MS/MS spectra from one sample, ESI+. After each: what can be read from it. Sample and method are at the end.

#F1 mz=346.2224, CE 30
97.0648,100 <C6H9O+>
125.8039,80
Tentative composition C17H32NO6+. A better scan would help confirm this. Estimated probability 0.88. Elutes at 13.0 min.

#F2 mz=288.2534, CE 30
88.0757,54 <C4H10NO+>
96.6048,16
97.2967,20
106.0861,100 <C4H12NO2+>
188.3082,15
227.2014,20
Lauryl diethanolamide, CCCCCCCCCCCC(=O)N(CCO)CCO or a close isomer (C16H33NO3, [M+H]+). Likely class: Fatty Acyls. Estimated probability 0.99. The spectrum may be mixed. Elutes at 13.0 min.
Chance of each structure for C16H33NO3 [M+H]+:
  Lauryl diethanolamide, CCCCCCCCCCCC(=O)N(CCO)CCO 16%
  other 84%

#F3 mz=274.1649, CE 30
52.9953,55
63.9195,60
109.0643,57 <C7H9O+>
113.0597,100 <C6H9O2+>
221.1178,79 <C13H17O3+ (loss of 2 H2O + NH3)>
Ion C13H24NO5+, likely [M+NH4]+ of C13H20O5; structure open. A better scan would help confirm this. Estimated probability 0.91. Elutes at 13.0 min.

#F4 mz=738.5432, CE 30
85.1012,43 <C6H13+>
184.0746,39 <C12H10NO+>
361.1273,32
597.5244,100 <C40H69O3+>
Tentative composition C42H77NO7P+. Estimated probability 0.71. Elutes at 13.0 min.

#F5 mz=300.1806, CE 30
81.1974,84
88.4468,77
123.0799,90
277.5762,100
The ion is C15H26NO5+. This ion alone may not settle the call. Some main peaks are unassigned, so the spectrum may be mixed. Elutes at 13.0 min.

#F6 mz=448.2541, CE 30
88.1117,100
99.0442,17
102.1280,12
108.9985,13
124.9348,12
Small ions: 102.1280 C6H16N+, 99.0442 C5H7O2+, 88.1117 C5H14N+. The spectrum may be mixed. Elutes at 13.0 min.

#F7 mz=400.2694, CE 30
61.2241,46
74.2884,48
84.1969,47
88.1122,100 <C5H14N+>
102.1279,63 <C6H16N+>
145.2950,41
246.2058,45 <C13H28NO3+>
Tentative composition C21H38NO6+. Estimated probability 0.54. The spectrum may be mixed. Elutes at 13.0 min.

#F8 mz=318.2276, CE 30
97.0645,100 <C6H9O+>
99.0440,80 <C5H7O2+>
101.0595,74 <C5H9O2+>
123.0809,45 <C8H11O+>
250.1393,51
263.8872,46
295.1141,41
Tentative composition C16H32NO5+. Estimated probability 0.62. The spectrum may be mixed. Elutes at 13.0 min.

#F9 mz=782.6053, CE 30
86.0961,16 <C5H12N+>
146.9816,64
184.0730,100 <C5H15NO4P+>
577.5189,21 <C37H69O4+>
599.5007,40 <C39H67O4+>
600.5252,7
723.4960,26
724.5067,4
Tentative composition C45H85NO7P+. A better scan would help confirm this. Estimated probability 0.83. The spectrum may be mixed. Elutes at 13.0 min.

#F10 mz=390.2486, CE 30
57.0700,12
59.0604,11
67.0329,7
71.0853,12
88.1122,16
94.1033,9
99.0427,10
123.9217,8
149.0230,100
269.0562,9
Small ions: 88.1122 C5H14N+, 71.0853 C5H11+, 59.0604 C2H7N2+, 57.0700 C4H9+. Elutes at 13.0 min.

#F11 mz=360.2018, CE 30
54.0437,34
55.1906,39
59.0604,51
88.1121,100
Tentative composition C17H30NO7+. This ion alone may not settle the call. Some main peaks are unassigned, so the spectrum may be mixed. The spectrum may be mixed. Elutes at 13.0 min.

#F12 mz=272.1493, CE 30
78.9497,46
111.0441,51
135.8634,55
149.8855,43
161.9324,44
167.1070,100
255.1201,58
Tentative composition C13H22NO5+. A better scan would help confirm this. The spectrum may be mixed. Elutes at 13.0 min.

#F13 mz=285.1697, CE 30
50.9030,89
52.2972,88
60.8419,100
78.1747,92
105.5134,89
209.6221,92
Tentative composition C15H25O5+. This ion alone may not settle the call. Some main peaks are unassigned, so the spectrum may be mixed. Elutes at 13.0 min.

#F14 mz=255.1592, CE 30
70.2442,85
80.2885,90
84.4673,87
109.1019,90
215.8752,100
Tentative composition C14H23O4+. A better scan would help confirm this. Some main peaks are unassigned, so the spectrum may be mixed. The spectrum may be mixed. Elutes at 13.0 min.

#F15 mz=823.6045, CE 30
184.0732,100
Tentative composition C47H85NO8P+. Elutes at 13.0 min.

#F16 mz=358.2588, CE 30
59.0605,54
67.9492,36
74.0961,43 <C4H12N+>
84.0641,34
88.1119,100 <C5H14N+>
102.1271,33 <C6H16N+>
Tentative composition C19H36NO5+. This ion alone may not settle the call. Estimated probability 0.70. The spectrum may be mixed. Elutes at 13.0 min.

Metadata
Source: Caenorhabditis elegans
MS platform: Thermo Orbitrap ID-X Tribrid
Material: whole worms (day 1 adults)
Method: positive mode lipidomics, C18
Genotype: osm-8(dr170) mutant
Medium: NGM plates with OP50, 51 mM NaCl
Time: day 1 adult
Sample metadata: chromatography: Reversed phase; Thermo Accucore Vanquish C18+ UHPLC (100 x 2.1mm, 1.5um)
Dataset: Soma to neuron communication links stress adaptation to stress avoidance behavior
